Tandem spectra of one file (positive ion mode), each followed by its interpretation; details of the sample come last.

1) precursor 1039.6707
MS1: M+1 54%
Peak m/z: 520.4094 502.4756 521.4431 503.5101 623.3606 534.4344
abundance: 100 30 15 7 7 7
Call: Ion formula probably C52H101N2O14P2+. Another ion of the same compound would help confirm this. Some main peaks are unassigned, so the spectrum may be mixed. tR 83.1 min. CE 35.

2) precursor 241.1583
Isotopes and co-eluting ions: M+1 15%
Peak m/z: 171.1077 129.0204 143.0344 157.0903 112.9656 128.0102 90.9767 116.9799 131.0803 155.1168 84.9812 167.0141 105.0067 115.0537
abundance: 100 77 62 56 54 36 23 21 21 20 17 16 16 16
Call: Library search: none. Formula: undetermined. Small ions: 115.0537 C9H7+. tR 83.2 min. CE 35.

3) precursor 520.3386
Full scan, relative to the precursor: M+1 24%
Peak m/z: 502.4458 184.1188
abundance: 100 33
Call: Ion formula probably C26H51NO7P+. A better scan would help confirm this. Some main peaks are unassigned, so the spectrum may be mixed. tR 83.2 min. CE 35.

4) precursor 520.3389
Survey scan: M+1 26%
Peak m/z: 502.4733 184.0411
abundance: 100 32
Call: Ion formula probably C26H51NO7P+. A better scan would help confirm this. Some main peaks are unassigned, so the spectrum may be mixed. tR 83.6 min. CE 35.

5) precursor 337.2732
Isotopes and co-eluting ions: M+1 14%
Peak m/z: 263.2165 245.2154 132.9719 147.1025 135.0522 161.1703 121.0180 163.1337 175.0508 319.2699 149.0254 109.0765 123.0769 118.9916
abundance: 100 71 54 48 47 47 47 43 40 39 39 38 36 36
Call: Ion formula probably C21H37O3+. A better scan would help confirm this. Some main peaks are unassigned, so the spectrum may be mixed. tR 83.6 min. CE 35.

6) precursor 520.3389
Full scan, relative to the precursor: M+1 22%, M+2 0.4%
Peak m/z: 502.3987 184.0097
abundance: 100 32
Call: Ion formula probably C26H51NO7P+. A better scan would help confirm this. Some main peaks are unassigned, so the spectrum may be mixed. tR 83.7 min. CE 35.

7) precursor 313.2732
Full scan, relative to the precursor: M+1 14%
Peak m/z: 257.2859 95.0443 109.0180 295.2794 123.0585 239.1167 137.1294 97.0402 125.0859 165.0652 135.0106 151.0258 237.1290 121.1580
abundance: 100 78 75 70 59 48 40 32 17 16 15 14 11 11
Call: Ion formula probably C19H37O3+. A better scan would help confirm this. Some main peaks are unassigned, so the spectrum may be mixed. tR 83.8 min. CE 35.

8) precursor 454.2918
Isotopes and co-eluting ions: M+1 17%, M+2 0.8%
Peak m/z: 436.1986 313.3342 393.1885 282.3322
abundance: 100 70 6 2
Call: Ion formula probably C21H45NO7P+. A better scan would help confirm this. Some main peaks are unassigned, so the spectrum may be mixed. tR 83.9 min. CE 35.

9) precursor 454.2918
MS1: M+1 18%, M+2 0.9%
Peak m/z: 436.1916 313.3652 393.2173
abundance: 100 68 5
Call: Ion formula probably C21H45NO7P+. Some main peaks are unassigned, so the spectrum may be mixed. tR 83.9 min. CE 35.

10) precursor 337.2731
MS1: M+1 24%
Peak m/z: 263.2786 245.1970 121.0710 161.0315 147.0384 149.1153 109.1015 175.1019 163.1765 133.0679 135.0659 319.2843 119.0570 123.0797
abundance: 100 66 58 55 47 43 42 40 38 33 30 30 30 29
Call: Ion formula probably C21H37O3+. Some main peaks are unassigned, so the spectrum may be mixed. tR 84.1 min. CE 35.

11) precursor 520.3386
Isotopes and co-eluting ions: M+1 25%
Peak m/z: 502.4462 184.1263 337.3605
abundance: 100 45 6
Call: Ion formula probably C26H51NO7P+. A better scan would help confirm this. Some main peaks are unassigned, so the spectrum may be mixed. tR 84.5 min. CE 35.

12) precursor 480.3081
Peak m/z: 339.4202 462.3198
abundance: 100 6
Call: Ion formula probably C23H47NO7P+. A better scan would help confirm this. Some main peaks are unassigned, so the spectrum may be mixed. The spectrum may be mixed. tR 84.5 min. CE 35.

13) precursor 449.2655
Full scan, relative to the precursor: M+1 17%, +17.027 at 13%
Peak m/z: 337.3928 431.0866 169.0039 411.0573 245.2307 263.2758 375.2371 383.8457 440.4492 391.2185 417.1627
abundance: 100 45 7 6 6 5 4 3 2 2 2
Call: Ion formula probably C22H42O7P+. A better scan would help confirm this. Some main peaks are unassigned, so the spectrum may be mixed. tR 84.8 min. CE 35.

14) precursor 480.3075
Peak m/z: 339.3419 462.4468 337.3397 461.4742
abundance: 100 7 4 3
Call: Ion formula probably C23H47NO7P+. A better scan would help confirm this. Some main peaks are unassigned, so the spectrum may be mixed. The spectrum may be mixed. tR 84.8 min. CE 35.

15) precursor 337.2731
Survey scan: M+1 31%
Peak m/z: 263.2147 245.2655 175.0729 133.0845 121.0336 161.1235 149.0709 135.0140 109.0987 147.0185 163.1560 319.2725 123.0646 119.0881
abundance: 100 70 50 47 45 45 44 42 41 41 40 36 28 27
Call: Ion formula probably C21H37O3+. A better scan would help confirm this. Some main peaks are unassigned, so the spectrum may be mixed. tR 84.9 min. CE 35.

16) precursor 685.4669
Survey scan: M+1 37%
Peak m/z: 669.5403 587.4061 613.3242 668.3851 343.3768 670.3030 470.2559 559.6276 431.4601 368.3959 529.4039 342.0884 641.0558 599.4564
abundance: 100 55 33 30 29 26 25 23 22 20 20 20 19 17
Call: Ion formula probably C41H65O8+. A better scan would help confirm this. Some main peaks are unassigned, so the spectrum may be mixed. tR 85.6 min. CE 35.

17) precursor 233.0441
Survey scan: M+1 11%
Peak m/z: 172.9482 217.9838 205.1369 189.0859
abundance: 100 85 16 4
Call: Likely inorganic or metal-containing ion. (p = 0.65). tR 85.8 min. CE 35.

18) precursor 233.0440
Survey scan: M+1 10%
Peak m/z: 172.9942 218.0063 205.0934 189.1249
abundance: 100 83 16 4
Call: Likely inorganic or metal-containing ion. A better scan would help confirm this. (p = 0.78). tR 86.1 min. CE 35.

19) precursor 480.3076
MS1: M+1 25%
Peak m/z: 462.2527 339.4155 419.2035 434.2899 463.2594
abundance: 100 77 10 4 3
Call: The ion is C23H47NO7P+. A better scan would help confirm this. Some main peaks are unassigned, so the spectrum may be mixed. tR 86.3 min. CE 35.

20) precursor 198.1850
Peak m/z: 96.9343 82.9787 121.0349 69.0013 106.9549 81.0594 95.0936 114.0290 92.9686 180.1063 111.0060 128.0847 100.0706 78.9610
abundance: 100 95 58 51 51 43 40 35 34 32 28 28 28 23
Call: Ion formula probably C12H24NO+. Some main peaks are unassigned, so the spectrum may be mixed. tR 86.5 min. CE 35.

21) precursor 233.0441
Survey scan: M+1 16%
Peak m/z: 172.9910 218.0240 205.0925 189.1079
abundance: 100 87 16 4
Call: Likely inorganic or metal-containing ion. A better scan would help confirm this. (p = 0.78). tR 86.5 min. CE 35.

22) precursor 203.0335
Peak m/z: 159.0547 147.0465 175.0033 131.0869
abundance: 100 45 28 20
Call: Ion formula probably C11H7O4+. A better scan would help confirm this. Some main peaks are unassigned, so the spectrum may be mixed. The spectrum may be mixed. tR 86.7 min. CE 35.

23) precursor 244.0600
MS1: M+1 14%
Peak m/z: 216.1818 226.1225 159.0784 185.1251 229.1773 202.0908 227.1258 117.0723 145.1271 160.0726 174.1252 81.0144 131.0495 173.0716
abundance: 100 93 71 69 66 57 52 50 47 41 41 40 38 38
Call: Ion formula probably C13H10NO4+. Another ion of the same compound would help confirm this. Some main peaks are unassigned, so the spectrum may be mixed. tR 86.7 min. CE 35.

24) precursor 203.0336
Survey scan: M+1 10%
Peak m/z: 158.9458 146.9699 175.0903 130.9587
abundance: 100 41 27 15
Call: Likely inorganic or metal-containing ion. (p = 0.80). tR 87.1 min. CE 35.

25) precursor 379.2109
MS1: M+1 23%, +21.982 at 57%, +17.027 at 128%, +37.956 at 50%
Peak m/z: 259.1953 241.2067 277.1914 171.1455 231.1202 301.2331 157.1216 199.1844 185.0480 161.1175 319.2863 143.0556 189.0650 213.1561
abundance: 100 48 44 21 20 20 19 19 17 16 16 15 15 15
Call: Ion formula probably C21H31O6+. A better scan would help confirm this. Some main peaks are unassigned, so the spectrum may be mixed. tR 87.4 min. CE 35.

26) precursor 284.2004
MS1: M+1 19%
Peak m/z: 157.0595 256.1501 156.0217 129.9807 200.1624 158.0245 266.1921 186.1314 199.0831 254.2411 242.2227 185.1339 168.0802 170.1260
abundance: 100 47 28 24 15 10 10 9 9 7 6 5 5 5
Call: Ion formula probably C19H26NO+. A better scan would help confirm this. Some main peaks are unassigned, so the spectrum may be mixed. tR 88.3 min. CE 35.

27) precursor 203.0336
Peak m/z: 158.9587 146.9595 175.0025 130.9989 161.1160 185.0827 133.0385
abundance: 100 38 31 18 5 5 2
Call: Likely inorganic or metal-containing ion. A better scan would help confirm this. (p = 0.78) The spectrum may be mixed. tR 88.4 min. CE 35.

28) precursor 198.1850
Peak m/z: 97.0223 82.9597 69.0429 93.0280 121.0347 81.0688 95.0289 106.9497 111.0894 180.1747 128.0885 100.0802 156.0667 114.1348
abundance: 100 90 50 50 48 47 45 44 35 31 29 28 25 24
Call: Ion formula probably C12H24NO+. Some main peaks are unassigned, so the spectrum may be mixed. tR 88.6 min. CE 35.

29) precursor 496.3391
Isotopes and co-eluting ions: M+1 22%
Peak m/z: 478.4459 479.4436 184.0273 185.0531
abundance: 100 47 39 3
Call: Ion formula probably C24H51NO7P+. A better scan would help confirm this. Some main peaks are unassigned, so the spectrum may be mixed. tR 89.0 min. CE 35.

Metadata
Listed for the study as a whole: Petroselinum crispum, blank sample
Mass spectrometer: LTQ-FT (Thermo Fisher Scientific)
Sample: tissue: root; cultivar: Paramount; treatment: cultivation shelf grown
Title: LC-MS analysis of parsley
Repository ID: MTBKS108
